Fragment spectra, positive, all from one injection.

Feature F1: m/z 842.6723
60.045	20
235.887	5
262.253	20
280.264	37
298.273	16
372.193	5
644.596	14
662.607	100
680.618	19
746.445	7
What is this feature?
A weak lead: HexCer 42:2;O4, C48H91NO10, [M+H]+. Estimated probability 0.68. Retention 444 s.
Assigned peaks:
  m/z 680.618 C42H82NO5+ (C6H10O5 lost)
  m/z 662.607 C42H80NO4+ (C6H12O6 lost)
  m/z 644.596 C42H78NO3+ (C6H14O7 lost)
  m/z 298.273 C18H36NO2+
  m/z 280.264 C18H34NO+
  m/z 262.253 C18H32N+
  m/z 60.045 C2H6NO+

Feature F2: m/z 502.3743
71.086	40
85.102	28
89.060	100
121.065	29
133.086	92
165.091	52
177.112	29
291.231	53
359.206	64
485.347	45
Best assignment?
Tentatively CCCCCCCCCc1ccc(OCCOCCOCCOCCOCCOCCO)cc1 or a related isomer (C27H48O7, [M+NH4]+). Likely class: Benzene and substituted derivatives. Estimated probability 0.51. Retention 444 s.
Assigned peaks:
  m/z 485.347 C27H49O7+ (NH3 lost)
  m/z 359.206 C18H31O7+ (C9H21N lost)
  m/z 165.091 C10H13O2+
  m/z 121.065 C8H9O+
  m/z 85.102 C6H13+
  m/z 71.086 C5H11+
Chance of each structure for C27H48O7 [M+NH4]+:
  CCCCCCC(C)(C)c1ccc(OCCOCCOCCOCCOCCOCCO)cc1, p=21%
  CCCCCCCCCc1ccc(OCCOCCOCCOCCOCCOCCO)cc1, p=14%
  other, p=65%

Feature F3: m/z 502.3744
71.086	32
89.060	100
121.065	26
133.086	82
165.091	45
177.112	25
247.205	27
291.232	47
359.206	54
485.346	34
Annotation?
Tentatively CCCCCCCCCc1ccc(OCCOCCOCCOCCOCCOCCO)cc1 or a related isomer (C27H48O7, [M+NH4]+). Likely class: Benzene and substituted derivatives. Estimated probability 0.51. Retention 445 s.
Assigned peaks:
  m/z 485.346 C27H49O7+ (NH3 lost)
  m/z 359.206 C18H31O7+ (C9H21N lost)
  m/z 247.205 C17H27O+
  m/z 165.091 C10H13O2+
  m/z 121.065 C8H9O+
  m/z 71.086 C5H11+
Chance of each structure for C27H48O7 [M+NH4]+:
  CCCCCCC(C)(C)c1ccc(OCCOCCOCCOCCOCCOCCO)cc1, p=21%
  CCCCCCCCCc1ccc(OCCOCCOCCOCCOCCOCCO)cc1, p=14%
  other, p=65%

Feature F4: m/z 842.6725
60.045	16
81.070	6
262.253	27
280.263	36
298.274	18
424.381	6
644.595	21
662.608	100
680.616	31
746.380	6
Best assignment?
A weak lead: HexCer 42:2;O4, C48H91NO10, [M+H]+. Estimated probability 0.68. Retention 445 s.
Assigned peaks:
  m/z 662.608 C42H80NO4+ (C6H12O6 lost)
  m/z 424.381 C26H50NO3+
  m/z 298.274 C18H36NO2+
  m/z 280.263 C18H34NO+
  m/z 262.253 C18H32N+
  m/z 81.070 C6H9+
  m/z 60.045 C2H6NO+

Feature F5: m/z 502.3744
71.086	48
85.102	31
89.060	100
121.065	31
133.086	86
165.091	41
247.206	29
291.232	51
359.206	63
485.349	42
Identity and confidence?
Tentatively CCCCCCCCCc1ccc(OCCOCCOCCOCCOCCOCCO)cc1 or a related isomer (C27H48O7, [M+NH4]+). Likely class: Benzene and substituted derivatives. Estimated probability 0.51. Retention 446 s.
Assigned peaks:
  m/z 485.349 C27H49O7+ (NH3 lost)
  m/z 359.206 C18H31O7+ (C9H21N lost)
  m/z 247.206 C17H27O+
  m/z 165.091 C10H13O2+
  m/z 121.065 C8H9O+
  m/z 85.102 C6H13+
  m/z 71.086 C5H11+
Chance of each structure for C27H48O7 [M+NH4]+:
  CCCCCCC(C)(C)c1ccc(OCCOCCOCCOCCOCCOCCO)cc1, p=21%
  CCCCCCCCCc1ccc(OCCOCCOCCOCCOCCOCCO)cc1, p=14%
  other, p=65%

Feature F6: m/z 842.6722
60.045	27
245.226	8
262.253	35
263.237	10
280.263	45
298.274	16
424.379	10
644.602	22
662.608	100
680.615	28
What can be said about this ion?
A weak lead: HexCer 42:2;O4, C48H91NO10, [M+H]+. Estimated probability 0.69. Retention 446 s.
Assigned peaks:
  m/z 662.608 C42H80NO4+ (C6H12O6 lost)
  m/z 424.379 C26H50NO3+
  m/z 298.274 C18H36NO2+
  m/z 280.263 C18H34NO+
  m/z 263.237 C18H31O+
  m/z 262.253 C18H32N+
  m/z 245.226 C18H29+
  m/z 60.045 C2H6NO+

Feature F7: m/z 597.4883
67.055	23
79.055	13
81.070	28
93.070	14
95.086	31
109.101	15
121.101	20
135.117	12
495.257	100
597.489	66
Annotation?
Composition C39H65O4+; not identified further. Likely class: Glycerolipids. A better scan would help confirm this. Estimated probability 0.98. Retention 446 s.
Assigned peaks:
  m/z 597.489 C39H65O4+ (precursor)
  m/z 135.117 C10H15+
  m/z 121.101 C9H13+
  m/z 109.101 C8H13+
  m/z 95.086 C7H11+
  m/z 93.070 C7H9+
  m/z 81.070 C6H9+
  m/z 79.055 C6H7+
  m/z 67.055 C5H7+

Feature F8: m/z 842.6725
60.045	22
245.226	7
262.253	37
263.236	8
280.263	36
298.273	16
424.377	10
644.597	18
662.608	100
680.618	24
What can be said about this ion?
A weak lead: HexCer 42:2;O4, C48H91NO10, [M+H]+. Estimated probability 0.69. Retention 447 s.
Assigned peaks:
  m/z 680.618 C42H82NO5+ (C6H10O5 lost)
  m/z 662.608 C42H80NO4+ (C6H12O6 lost)
  m/z 644.597 C42H78NO3+ (C6H14O7 lost)
  m/z 424.377 C26H50NO3+
  m/z 298.273 C18H36NO2+
  m/z 280.263 C18H34NO+
  m/z 263.236 C18H31O+
  m/z 262.253 C18H32N+
  m/z 245.226 C18H29+
  m/z 60.045 C2H6NO+

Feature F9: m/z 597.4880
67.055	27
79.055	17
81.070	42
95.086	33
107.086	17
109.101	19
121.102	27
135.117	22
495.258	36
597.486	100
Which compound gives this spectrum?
Ion formula probably C39H65O4+. Retention 447 s.
Assigned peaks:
  m/z 597.486 C39H65O4+ (precursor)
  m/z 135.117 C10H15+
  m/z 121.102 C9H13+
  m/z 109.101 C8H13+
  m/z 107.086 C8H11+
  m/z 95.086 C7H11+
  m/z 81.070 C6H9+
  m/z 79.055 C6H7+
  m/z 67.055 C5H7+

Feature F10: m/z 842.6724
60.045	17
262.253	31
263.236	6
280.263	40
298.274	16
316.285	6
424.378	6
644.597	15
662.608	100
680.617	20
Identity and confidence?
Likely the lipid HexCer 42:2;O4 (C48H91NO10, [M+H]+). Estimated probability 0.70. Retention 448 s.
Assigned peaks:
  m/z 680.617 C42H82NO5+ (C6H10O5 lost)
  m/z 662.608 C42H80NO4+ (C6H12O6 lost)
  m/z 644.597 C42H78NO3+ (C6H14O7 lost)
  m/z 424.378 C26H50NO3+
  m/z 316.285 C18H38NO3+
  m/z 298.274 C18H36NO2+
  m/z 280.263 C18H34NO+
  m/z 263.236 C18H31O+
  m/z 262.253 C18H32N+
  m/z 60.045 C2H6NO+

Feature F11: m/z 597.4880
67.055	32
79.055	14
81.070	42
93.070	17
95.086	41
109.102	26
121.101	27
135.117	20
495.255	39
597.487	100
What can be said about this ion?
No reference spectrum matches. No formula scored well. By mass alone: 135.117 C10H15+, 121.101 C9H13+, 109.102 C8H13+, 95.086 C7H11+, 93.070 C7H9+, 81.070 C6H9+, 79.055 C6H7+, 67.055 C5H7+. Retention 448 s.

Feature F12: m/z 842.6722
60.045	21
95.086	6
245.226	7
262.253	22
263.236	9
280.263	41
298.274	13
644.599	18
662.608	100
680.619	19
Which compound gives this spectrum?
A weak lead: HexCer 42:2;O4, C48H91NO10, [M+H]+. Estimated probability 0.70. Retention 449 s.
Assigned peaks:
  m/z 680.619 C42H82NO5+ (C6H10O5 lost)
  m/z 662.608 C42H80NO4+ (C6H12O6 lost)
  m/z 644.599 C42H78NO3+ (C6H14O7 lost)
  m/z 298.274 C18H36NO2+
  m/z 280.263 C18H34NO+
  m/z 263.236 C18H31O+
  m/z 262.253 C18H32N+
  m/z 245.226 C18H29+
  m/z 95.086 C7H11+
  m/z 60.045 C2H6NO+

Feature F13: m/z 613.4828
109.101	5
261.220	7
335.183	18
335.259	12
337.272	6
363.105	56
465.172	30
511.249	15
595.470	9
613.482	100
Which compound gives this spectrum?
Ion formula probably C39H65O5+. Retention 449 s.

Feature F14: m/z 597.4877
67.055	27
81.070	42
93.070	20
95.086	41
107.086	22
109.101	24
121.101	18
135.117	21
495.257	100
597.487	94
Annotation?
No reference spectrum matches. No formula scored well. By mass alone: 135.117 C10H15+, 121.101 C9H13+, 109.101 C8H13+, 107.086 C8H11+, 95.086 C7H11+, 93.070 C7H9+, 81.070 C6H9+, 67.055 C5H7+. Retention 450 s.

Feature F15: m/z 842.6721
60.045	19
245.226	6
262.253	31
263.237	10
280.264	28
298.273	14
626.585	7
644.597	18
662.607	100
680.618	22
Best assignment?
A weak lead: HexCer 42:2;O4, C48H91NO10, [M+H]+. Estimated probability 0.70. Retention 450 s.
Assigned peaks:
  m/z 680.618 C42H82NO5+ (C6H10O5 lost)
  m/z 662.607 C42H80NO4+ (C6H12O6 lost)
  m/z 644.597 C42H78NO3+ (C6H14O7 lost)
  m/z 298.273 C18H36NO2+
  m/z 280.264 C18H34NO+
  m/z 263.237 C18H31O+
  m/z 262.253 C18H32N+
  m/z 245.226 C18H29+
  m/z 60.045 C2H6NO+

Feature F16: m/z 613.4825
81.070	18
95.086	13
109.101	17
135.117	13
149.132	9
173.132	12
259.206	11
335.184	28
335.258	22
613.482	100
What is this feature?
Ion C39H65O5+, likely [M+H]+ of C39H64O5; structure open. Estimated probability 0.92. Retention 450 s.
Assigned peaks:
  m/z 613.482 C39H65O5+ (precursor)
  m/z 335.258 C21H35O3+
  m/z 335.184 C19H27O5+
  m/z 259.206 C18H27O+
  m/z 173.132 C13H17+
  m/z 149.132 C11H17+
  m/z 135.117 C10H15+
  m/z 109.101 C8H13+
  m/z 95.086 C7H11+
  m/z 81.070 C6H9+

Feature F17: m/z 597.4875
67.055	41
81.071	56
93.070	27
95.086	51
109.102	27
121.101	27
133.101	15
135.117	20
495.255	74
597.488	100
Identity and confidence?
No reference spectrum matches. No formula scored well. By mass alone: 135.117 C10H15+, 133.101 C10H13+, 121.101 C9H13+, 109.102 C8H13+, 95.086 C7H11+, 93.070 C7H9+, 81.071 C6H9+, 67.055 C5H7+. Retention 451 s.

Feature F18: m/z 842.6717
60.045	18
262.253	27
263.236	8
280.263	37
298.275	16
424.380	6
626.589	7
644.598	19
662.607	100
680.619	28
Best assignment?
Likely the lipid HexCer 42:2;O4 (C48H91NO10, [M+H]+). Estimated probability 0.71. Retention 451 s.
Assigned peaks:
  m/z 680.619 C42H82NO5+ (C6H10O5 lost)
  m/z 662.607 C42H80NO4+ (C6H12O6 lost)
  m/z 644.598 C42H78NO3+ (C6H14O7 lost)
  m/z 424.380 C26H50NO3+
  m/z 298.275 C18H36NO2+
  m/z 280.263 C18H34NO+
  m/z 262.253 C18H32N+
  m/z 60.045 C2H6NO+

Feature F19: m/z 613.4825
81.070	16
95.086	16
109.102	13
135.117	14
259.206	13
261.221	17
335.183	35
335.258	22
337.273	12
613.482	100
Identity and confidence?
Composition C39H65O5+; not identified further. Likely class: Glycerolipids. Estimated probability 1.00. Retention 451 s.
Assigned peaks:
  m/z 613.482 C39H65O5+ (precursor)
  m/z 337.273 C21H37O3+
  m/z 335.258 C21H35O3+
  m/z 261.221 C18H29O+
  m/z 259.206 C18H27O+
  m/z 135.117 C10H15+
  m/z 109.102 C8H13+
  m/z 95.086 C7H11+
  m/z 81.070 C6H9+

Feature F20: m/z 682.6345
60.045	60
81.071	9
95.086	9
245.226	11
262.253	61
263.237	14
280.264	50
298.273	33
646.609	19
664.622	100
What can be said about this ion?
Ion C42H84NO5+, likely [M+H]+ of C42H83NO5; structure open. Estimated probability 0.95. Retention 451 s.
Assigned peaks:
  m/z 664.622 C42H82NO4+ (H2O lost)
  m/z 298.273 C18H36NO2+
  m/z 280.264 C18H34NO+
  m/z 263.237 C18H31O+
  m/z 262.253 C18H32N+
  m/z 245.226 C18H29+
  m/z 95.086 C7H11+
  m/z 81.071 C6H9+
  m/z 60.045 C2H6NO+

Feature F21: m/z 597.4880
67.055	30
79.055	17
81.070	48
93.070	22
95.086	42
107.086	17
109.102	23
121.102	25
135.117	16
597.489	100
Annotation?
Ion formula probably C39H65O4+. Retention 452 s.
Assigned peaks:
  m/z 597.489 C39H65O4+ (precursor)
  m/z 135.117 C10H15+
  m/z 121.102 C9H13+
  m/z 109.102 C8H13+
  m/z 107.086 C8H11+
  m/z 95.086 C7H11+
  m/z 93.070 C7H9+
  m/z 81.070 C6H9+
  m/z 79.055 C6H7+
  m/z 67.055 C5H7+

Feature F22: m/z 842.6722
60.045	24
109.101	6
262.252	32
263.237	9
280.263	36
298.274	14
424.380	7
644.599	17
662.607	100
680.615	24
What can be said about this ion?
Likely the lipid HexCer 42:2;O4 (C48H91NO10, [M+H]+). Estimated probability 0.70. Retention 452 s.
Assigned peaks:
  m/z 662.607 C42H80NO4+ (C6H12O6 lost)
  m/z 644.599 C42H78NO3+ (C6H14O7 lost)
  m/z 424.380 C26H50NO3+
  m/z 298.274 C18H36NO2+
  m/z 280.263 C18H34NO+
  m/z 263.237 C18H31O+
  m/z 262.252 C18H32N+
  m/z 109.101 C8H13+
  m/z 60.045 C2H6NO+

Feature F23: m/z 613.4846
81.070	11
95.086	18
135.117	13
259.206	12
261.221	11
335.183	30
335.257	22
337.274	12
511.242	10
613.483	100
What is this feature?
Composition C39H65O5+; not identified further. Likely class: Glycerolipids. Estimated probability 1.00. Retention 453 s.
Assigned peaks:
  m/z 613.483 C39H65O5+ (precursor)
  m/z 337.274 C21H37O3+
  m/z 335.257 C21H35O3+
  m/z 261.221 C18H29O+
  m/z 259.206 C18H27O+
  m/z 135.117 C10H15+
  m/z 95.086 C7H11+
  m/z 81.070 C6H9+

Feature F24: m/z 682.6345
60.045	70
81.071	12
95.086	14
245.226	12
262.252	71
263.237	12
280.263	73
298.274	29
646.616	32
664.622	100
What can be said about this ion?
Ion C42H84NO5+, likely [M+H]+ of C42H83NO5; structure open. Estimated probability 0.94. Retention 453 s.
Assigned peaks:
  m/z 664.622 C42H82NO4+ (H2O lost)
  m/z 646.616 C42H80NO3+ (2 H2O lost)
  m/z 298.274 C18H36NO2+
  m/z 280.263 C18H34NO+
  m/z 263.237 C18H31O+
  m/z 262.252 C18H32N+
  m/z 245.226 C18H29+
  m/z 95.086 C7H11+
  m/z 81.071 C6H9+
  m/z 60.045 C2H6NO+

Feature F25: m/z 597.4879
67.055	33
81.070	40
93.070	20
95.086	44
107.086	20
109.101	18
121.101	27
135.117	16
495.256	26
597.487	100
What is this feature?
Ion formula probably C39H65O4+. Retention 453 s.
Assigned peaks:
  m/z 597.487 C39H65O4+ (precursor)
  m/z 135.117 C10H15+
  m/z 121.101 C9H13+
  m/z 109.101 C8H13+
  m/z 107.086 C8H11+
  m/z 95.086 C7H11+
  m/z 93.070 C7H9+
  m/z 81.070 C6H9+
  m/z 67.055 C5H7+

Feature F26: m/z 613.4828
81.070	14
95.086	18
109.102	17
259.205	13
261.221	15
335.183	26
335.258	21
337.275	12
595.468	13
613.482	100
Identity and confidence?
Composition C39H65O5+; not identified further. Likely class: Glycerolipids. Estimated probability 1.00. Retention 454 s.
Assigned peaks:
  m/z 613.482 C39H65O5+ (precursor)
  m/z 337.275 C21H37O3+
  m/z 335.258 C21H35O3+
  m/z 261.221 C18H29O+
  m/z 259.205 C18H27O+
  m/z 109.102 C8H13+
  m/z 95.086 C7H11+
  m/z 81.070 C6H9+

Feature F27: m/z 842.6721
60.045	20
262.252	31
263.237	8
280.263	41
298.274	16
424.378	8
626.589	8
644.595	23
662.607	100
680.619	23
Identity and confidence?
Likely the lipid HexCer 42:2;O4 (C48H91NO10, [M+H]+). Estimated probability 0.70. Retention 454 s.
Assigned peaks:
  m/z 680.619 C42H82NO5+ (C6H10O5 lost)
  m/z 662.607 C42H80NO4+ (C6H12O6 lost)
  m/z 424.378 C26H50NO3+
  m/z 298.274 C18H36NO2+
  m/z 280.263 C18H34NO+
  m/z 263.237 C18H31O+
  m/z 262.252 C18H32N+
  m/z 60.045 C2H6NO+

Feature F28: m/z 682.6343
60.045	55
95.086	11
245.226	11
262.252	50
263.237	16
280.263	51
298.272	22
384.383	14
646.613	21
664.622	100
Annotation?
Ion C42H84NO5+, likely [M+H]+ of C42H83NO5; structure open. Estimated probability 0.94. Retention 454 s.
Assigned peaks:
  m/z 664.622 C42H82NO4+ (H2O lost)
  m/z 646.613 C42H80NO3+ (2 H2O lost)
  m/z 384.383 C24H50NO2+
  m/z 280.263 C18H34NO+
  m/z 263.237 C18H31O+
  m/z 262.252 C18H32N+
  m/z 245.226 C18H29+
  m/z 95.086 C7H11+
  m/z 60.045 C2H6NO+

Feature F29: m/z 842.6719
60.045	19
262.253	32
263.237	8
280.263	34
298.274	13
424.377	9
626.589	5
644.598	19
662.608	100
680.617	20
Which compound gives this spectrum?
A weak lead: HexCer 42:2;O4, C48H91NO10, [M+H]+. Estimated probability 0.70. Retention 455 s.
Assigned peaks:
  m/z 680.617 C42H82NO5+ (C6H10O5 lost)
  m/z 662.608 C42H80NO4+ (C6H12O6 lost)
  m/z 644.598 C42H78NO3+ (C6H14O7 lost)
  m/z 424.377 C26H50NO3+
  m/z 298.274 C18H36NO2+
  m/z 280.263 C18H34NO+
  m/z 263.237 C18H31O+
  m/z 262.253 C18H32N+
  m/z 60.045 C2H6NO+

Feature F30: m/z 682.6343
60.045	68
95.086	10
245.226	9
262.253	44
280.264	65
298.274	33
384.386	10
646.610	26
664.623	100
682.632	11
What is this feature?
Ion C42H84NO5+, likely [M+H]+ of C42H83NO5; structure open. Estimated probability 0.95. Retention 455 s.
Assigned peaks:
  m/z 682.632 C42H84NO5+ (precursor)
  m/z 664.623 C42H82NO4+ (H2O lost)
  m/z 298.274 C18H36NO2+
  m/z 280.264 C18H34NO+
  m/z 262.253 C18H32N+
  m/z 245.226 C18H29+
  m/z 95.086 C7H11+
  m/z 60.045 C2H6NO+

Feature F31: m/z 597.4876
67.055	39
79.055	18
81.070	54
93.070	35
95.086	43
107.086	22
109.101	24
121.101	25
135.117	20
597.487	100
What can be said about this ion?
Ion formula probably C39H65O4+. Retention 456 s.
Assigned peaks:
  m/z 597.487 C39H65O4+ (precursor)
  m/z 135.117 C10H15+
  m/z 121.101 C9H13+
  m/z 109.101 C8H13+
  m/z 107.086 C8H11+
  m/z 95.086 C7H11+
  m/z 93.070 C7H9+
  m/z 81.070 C6H9+
  m/z 79.055 C6H7+
  m/z 67.055 C5H7+

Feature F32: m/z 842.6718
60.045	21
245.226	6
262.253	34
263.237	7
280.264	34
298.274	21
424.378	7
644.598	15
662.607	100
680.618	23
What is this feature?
A weak lead: HexCer 42:2;O4, C48H91NO10, [M+H]+. Estimated probability 0.70. Retention 456 s.
Assigned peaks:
  m/z 680.618 C42H82NO5+ (C6H10O5 lost)
  m/z 662.607 C42H80NO4+ (C6H12O6 lost)
  m/z 644.598 C42H78NO3+ (C6H14O7 lost)
  m/z 424.378 C26H50NO3+
  m/z 298.274 C18H36NO2+
  m/z 280.264 C18H34NO+
  m/z 263.237 C18H31O+
  m/z 262.253 C18H32N+
  m/z 245.226 C18H29+
  m/z 60.045 C2H6NO+

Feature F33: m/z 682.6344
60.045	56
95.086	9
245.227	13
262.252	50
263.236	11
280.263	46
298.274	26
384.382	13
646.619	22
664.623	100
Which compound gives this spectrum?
Ion C42H84NO5+, likely [M+H]+ of C42H83NO5; structure open. Estimated probability 0.96. Retention 457 s.
Assigned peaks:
  m/z 664.623 C42H82NO4+ (H2O lost)
  m/z 384.382 C24H50NO2+
  m/z 298.274 C18H36NO2+
  m/z 280.263 C18H34NO+
  m/z 262.252 C18H32N+
  m/z 245.227 C18H29+
  m/z 95.086 C7H11+
  m/z 60.045 C2H6NO+

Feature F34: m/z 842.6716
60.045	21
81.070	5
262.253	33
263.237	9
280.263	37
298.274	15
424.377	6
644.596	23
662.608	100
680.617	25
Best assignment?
Likely the lipid HexCer 42:2;O4 (C48H91NO10, [M+H]+). Estimated probability 0.70. Retention 458 s.
Assigned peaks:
  m/z 680.617 C42H82NO5+ (C6H10O5 lost)
  m/z 662.608 C42H80NO4+ (C6H12O6 lost)
  m/z 424.377 C26H50NO3+
  m/z 298.274 C18H36NO2+
  m/z 280.263 C18H34NO+
  m/z 263.237 C18H31O+
  m/z 262.253 C18H32N+
  m/z 81.070 C6H9+
  m/z 60.045 C2H6NO+

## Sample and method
Source: Valeriana officinalis
MS platform: Orbitrap Fusion
Material: stem
Setting: botanical garden, adult live plants
Data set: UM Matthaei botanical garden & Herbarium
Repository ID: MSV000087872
